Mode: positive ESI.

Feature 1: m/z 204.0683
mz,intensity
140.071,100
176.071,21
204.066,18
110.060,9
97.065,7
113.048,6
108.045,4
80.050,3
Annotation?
Tentative composition C11H10NO3+. Elutes at 168 s.

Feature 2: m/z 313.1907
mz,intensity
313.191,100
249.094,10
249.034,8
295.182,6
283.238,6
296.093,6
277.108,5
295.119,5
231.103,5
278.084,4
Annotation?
Tentative composition C19H25N2O2+. Elutes at 168 s.

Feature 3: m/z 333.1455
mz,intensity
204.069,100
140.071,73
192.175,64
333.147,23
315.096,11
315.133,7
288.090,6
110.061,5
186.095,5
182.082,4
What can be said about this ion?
Tentative composition C17H21N2O5+. This scan alone may not settle the call. Estimated probability 0.55. Elutes at 167 s.
Peak formulas, by exact mass: m/z 110.061 C6H8NO+ | m/z 140.071 C7H10NO2+ | m/z 204.069 C14H8N2+• | m/z 315.133 C17H19N2O4+ (loss of H2O) | m/z 333.147 C17H21N2O5+ (precursor)

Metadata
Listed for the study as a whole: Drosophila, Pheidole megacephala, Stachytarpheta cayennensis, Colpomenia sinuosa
Instrument: Q Exactive
This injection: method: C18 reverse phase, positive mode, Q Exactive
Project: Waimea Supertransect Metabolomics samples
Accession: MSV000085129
